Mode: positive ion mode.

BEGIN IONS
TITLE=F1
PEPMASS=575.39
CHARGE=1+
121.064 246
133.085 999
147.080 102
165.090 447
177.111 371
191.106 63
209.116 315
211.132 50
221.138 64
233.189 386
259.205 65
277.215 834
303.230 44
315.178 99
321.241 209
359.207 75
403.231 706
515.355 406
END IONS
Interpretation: Fragments with one fitting formula: 133.085 C6H13O3+, 121.064 C8H9O+. Possible markers: 133.085 (polyethylene glycol unit). Retention time: 645 s.

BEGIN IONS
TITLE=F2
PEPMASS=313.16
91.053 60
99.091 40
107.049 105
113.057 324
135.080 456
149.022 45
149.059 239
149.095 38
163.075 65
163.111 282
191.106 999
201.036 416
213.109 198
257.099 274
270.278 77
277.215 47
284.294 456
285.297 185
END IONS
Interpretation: Fragments with one fitting formula: 163.111 C11H15O+, 135.080 C9H11O+, 91.053 C7H7+. Retention time: 700 s.

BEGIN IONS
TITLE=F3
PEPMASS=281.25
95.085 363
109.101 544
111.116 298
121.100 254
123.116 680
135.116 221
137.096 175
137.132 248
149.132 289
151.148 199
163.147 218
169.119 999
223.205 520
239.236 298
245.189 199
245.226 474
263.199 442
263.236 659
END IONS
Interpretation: No confident match or formula. Retention time: 749 s.

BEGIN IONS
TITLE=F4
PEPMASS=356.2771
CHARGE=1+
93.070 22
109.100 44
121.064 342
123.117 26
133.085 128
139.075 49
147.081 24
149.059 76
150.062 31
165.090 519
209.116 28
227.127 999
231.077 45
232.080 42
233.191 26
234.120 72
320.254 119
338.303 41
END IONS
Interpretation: Fragments with one fitting formula: 133.085 C6H13O3+. Retention time: 764 s.

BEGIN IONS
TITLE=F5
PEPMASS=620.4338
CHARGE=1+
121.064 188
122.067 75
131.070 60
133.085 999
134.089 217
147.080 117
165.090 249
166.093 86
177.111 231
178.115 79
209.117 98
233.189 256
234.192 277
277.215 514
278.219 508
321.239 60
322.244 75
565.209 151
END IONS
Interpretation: Fragments with one fitting formula: 133.085 C6H13O3+, 131.070 C6H11O3+, 121.064 C8H9O+. Possible markers: 133.085 (polyethylene glycol unit). Retention time: 702 s.

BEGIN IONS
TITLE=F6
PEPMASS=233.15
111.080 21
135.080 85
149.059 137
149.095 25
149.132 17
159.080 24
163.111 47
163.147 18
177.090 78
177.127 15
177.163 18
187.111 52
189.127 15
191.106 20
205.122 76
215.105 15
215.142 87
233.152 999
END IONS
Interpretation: Fragments with one fitting formula: 163.147 C12H19+, 163.111 C11H15O+, 149.132 C11H17+, 111.080 C7H11O+. Retention time: 661 s.

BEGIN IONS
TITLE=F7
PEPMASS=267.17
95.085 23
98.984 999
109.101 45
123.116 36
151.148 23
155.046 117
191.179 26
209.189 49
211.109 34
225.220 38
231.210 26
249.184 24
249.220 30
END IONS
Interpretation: Unknown. Retention time: 649 s.

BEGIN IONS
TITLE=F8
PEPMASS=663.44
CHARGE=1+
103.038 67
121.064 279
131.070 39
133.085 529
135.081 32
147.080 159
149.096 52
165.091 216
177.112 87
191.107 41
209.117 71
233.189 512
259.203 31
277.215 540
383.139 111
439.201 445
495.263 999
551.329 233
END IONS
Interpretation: Fragments with one fitting formula: 149.096 C10H13O+, 103.038 C4H7O3+. Retention time: 747 s.

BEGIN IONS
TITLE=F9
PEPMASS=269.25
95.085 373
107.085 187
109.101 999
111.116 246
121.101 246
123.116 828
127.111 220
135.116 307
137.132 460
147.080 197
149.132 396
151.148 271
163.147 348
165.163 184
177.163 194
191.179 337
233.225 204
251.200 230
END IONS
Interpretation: Unassigned. Retention time: 613 s.

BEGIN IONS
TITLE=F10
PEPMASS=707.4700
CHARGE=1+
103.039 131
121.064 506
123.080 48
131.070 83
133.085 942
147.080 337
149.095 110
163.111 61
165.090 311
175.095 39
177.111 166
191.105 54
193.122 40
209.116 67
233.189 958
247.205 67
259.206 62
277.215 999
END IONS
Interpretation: Fragments with one fitting formula: 163.111 C11H15O+, 133.085 C6H13O3+, 131.070 C6H11O3+, 103.039 C4H7O3+. Possible markers: 133.085 (polyethylene glycol unit). Retention time: 668 s.

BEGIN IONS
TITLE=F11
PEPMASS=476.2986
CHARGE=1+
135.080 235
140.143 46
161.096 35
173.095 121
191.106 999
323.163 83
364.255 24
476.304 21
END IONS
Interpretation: Fragments with one fitting formula: 135.080 C9H11O+. Retention time: 729 s.

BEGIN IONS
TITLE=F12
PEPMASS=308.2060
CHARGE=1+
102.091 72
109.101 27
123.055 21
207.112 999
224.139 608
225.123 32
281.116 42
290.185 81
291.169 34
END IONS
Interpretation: No annotation. Retention time: 634 s.

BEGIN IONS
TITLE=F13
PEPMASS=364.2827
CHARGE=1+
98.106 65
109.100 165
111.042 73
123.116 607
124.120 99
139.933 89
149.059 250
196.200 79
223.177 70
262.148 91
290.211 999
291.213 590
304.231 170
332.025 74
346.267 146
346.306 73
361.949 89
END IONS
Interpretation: Fragments with one fitting formula: 123.116 C9H15+, 109.100 C8H13+. Retention time: 706 s.

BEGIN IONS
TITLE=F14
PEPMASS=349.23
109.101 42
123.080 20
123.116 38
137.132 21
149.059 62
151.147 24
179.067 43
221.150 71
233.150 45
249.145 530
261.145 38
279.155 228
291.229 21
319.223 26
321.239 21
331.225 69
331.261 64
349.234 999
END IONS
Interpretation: Fragments with one fitting formula: 123.116 C9H15+, 109.101 C8H13+. Retention time: 686 s.

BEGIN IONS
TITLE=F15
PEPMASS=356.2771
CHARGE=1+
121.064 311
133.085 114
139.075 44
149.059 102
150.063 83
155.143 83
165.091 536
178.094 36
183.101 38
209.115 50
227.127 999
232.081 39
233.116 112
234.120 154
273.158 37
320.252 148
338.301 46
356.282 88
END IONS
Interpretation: Fragments with one fitting formula: 155.143 C10H19O+, 121.064 C8H9O+. Retention time: 638 s.

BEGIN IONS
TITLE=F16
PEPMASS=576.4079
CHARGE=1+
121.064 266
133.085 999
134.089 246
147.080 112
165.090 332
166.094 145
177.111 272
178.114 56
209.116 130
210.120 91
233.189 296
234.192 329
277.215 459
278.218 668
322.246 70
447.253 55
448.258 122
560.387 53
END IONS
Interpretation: Fragments with one fitting formula: 133.085 C6H13O3+, 121.064 C8H9O+. Possible markers: 133.085 (polyethylene glycol unit). Retention time: 703 s.

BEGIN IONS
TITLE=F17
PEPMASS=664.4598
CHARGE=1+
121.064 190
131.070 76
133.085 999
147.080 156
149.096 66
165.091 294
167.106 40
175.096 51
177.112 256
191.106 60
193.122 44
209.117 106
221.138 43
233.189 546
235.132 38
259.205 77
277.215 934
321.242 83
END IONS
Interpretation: Fragments with one fitting formula: 149.096 C10H13O+, 133.085 C6H13O3+, 131.070 C6H11O3+, 121.064 C8H9O+. Possible markers: 133.085 (polyethylene glycol unit). Retention time: 726 s.

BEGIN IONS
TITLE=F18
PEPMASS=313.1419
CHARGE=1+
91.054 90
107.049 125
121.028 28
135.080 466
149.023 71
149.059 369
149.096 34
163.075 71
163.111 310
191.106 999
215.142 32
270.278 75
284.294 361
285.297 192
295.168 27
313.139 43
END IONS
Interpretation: Fragments with one fitting formula: 163.111 C11H15O+, 135.080 C9H11O+, 91.054 C7H7+. Retention time: 763 s.

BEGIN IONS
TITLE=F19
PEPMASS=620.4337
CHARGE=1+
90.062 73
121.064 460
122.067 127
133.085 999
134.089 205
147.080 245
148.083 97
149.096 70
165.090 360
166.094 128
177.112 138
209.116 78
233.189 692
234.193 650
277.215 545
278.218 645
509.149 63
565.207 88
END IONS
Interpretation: Fragments with one fitting formula: 149.096 C10H13O+, 133.085 C6H13O3+, 121.064 C8H9O+. Possible markers: 133.085 (polyethylene glycol unit). Retention time: 631 s.

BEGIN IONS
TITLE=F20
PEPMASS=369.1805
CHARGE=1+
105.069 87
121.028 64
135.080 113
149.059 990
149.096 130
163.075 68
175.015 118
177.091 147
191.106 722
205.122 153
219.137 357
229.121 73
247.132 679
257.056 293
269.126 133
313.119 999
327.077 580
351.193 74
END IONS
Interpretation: Fragments with one fitting formula: 149.096 C10H13O+, 135.080 C9H11O+, 105.069 C8H9+. Retention time: 643 s.

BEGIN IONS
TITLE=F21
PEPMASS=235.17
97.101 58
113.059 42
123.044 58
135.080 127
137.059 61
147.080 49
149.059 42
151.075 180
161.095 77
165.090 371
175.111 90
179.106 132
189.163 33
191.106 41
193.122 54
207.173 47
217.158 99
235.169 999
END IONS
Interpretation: Fragments with one fitting formula: 135.080 C9H11O+, 123.044 C7H7O2+, 97.101 C7H13+. Retention time: 656 s.

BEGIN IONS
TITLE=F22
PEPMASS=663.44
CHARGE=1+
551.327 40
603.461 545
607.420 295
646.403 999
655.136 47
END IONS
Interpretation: Unassigned. Retention time: 666 s.

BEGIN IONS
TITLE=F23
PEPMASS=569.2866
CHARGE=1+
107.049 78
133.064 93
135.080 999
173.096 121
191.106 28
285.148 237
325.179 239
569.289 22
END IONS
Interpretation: Fragments with one fitting formula: 135.080 C9H11O+, 107.049 C7H7O+. Retention time: 751 s.

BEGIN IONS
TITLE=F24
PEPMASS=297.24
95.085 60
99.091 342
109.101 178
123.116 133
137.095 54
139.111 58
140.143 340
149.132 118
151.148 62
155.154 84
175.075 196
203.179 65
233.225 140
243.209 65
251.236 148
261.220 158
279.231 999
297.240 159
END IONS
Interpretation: Fragments with one fitting formula: 151.148 C11H19+, 149.132 C11H17+, 137.095 C9H13O+, 123.116 C9H15+, 109.101 C8H13+, 95.085 C7H11+. Retention time: 611 s.

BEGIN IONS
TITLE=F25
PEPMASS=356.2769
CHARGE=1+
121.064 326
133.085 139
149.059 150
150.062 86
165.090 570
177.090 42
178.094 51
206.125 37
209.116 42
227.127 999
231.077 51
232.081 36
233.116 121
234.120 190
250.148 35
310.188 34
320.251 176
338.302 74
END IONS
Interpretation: Fragments with one fitting formula: 121.064 C8H9O+. Retention time: 700 s.

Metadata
Sample origin: Homo sapiens
MS platform: LTQ Orbitrap Velos
This injection: method: lipidomics, positive mode, HSS T3 column, LTQ Orbitrap Velos; treatment: mock infection; material: primary human microvascular endothelial cells; time: 24 h; extract: MPLEx chloroform phase (lipids)
Study: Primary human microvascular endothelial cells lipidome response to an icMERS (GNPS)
Tags: omics, lipidomics, MERS-CoV
Repository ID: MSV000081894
